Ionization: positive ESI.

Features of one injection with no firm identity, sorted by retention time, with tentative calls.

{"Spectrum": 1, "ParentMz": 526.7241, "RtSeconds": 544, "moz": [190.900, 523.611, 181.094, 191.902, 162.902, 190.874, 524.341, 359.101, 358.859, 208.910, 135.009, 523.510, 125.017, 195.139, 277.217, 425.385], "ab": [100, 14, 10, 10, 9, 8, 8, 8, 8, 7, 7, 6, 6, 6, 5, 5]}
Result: Likely inorganic or metal-containing ion. This scan alone may not settle the call. Estimated probability 0.67.

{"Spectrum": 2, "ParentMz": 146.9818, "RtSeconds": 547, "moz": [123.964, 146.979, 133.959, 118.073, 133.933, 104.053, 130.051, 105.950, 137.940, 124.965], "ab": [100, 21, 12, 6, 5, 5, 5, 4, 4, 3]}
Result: Likely inorganic or metal-containing ion. Estimated probability 0.80.

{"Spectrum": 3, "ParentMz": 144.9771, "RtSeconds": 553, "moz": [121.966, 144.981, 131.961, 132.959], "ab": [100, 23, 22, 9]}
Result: Likely inorganic or metal-containing ion. Estimated probability 0.80.

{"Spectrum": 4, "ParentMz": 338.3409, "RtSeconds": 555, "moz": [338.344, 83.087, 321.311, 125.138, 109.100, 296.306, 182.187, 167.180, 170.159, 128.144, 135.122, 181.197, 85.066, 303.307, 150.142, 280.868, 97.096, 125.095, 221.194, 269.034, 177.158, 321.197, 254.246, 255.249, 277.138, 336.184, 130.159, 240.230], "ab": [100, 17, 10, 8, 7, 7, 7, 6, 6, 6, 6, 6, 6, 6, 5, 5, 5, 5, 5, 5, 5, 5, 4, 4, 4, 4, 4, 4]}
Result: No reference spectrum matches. No formula scored well.

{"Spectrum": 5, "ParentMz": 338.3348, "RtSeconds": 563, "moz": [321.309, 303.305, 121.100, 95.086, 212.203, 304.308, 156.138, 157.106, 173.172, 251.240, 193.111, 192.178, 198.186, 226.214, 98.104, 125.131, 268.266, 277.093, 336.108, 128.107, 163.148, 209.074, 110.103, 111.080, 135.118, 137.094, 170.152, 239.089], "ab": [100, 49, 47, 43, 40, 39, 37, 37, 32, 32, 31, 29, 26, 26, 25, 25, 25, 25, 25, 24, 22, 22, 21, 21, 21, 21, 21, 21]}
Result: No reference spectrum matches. No formula scored well.

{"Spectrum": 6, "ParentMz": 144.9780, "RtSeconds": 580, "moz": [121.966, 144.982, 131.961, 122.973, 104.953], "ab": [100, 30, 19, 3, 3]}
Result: Likely inorganic or metal-containing ion. Estimated probability 0.80.

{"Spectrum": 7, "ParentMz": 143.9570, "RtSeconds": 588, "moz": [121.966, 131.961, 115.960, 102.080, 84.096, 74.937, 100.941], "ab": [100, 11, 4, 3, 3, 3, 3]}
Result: Likely inorganic or metal-containing ion. This scan alone may not settle the call. Estimated probability 0.78.

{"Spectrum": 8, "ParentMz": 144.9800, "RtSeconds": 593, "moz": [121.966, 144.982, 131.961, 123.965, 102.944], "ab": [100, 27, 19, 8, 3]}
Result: Likely inorganic or metal-containing ion. Estimated probability 0.80.
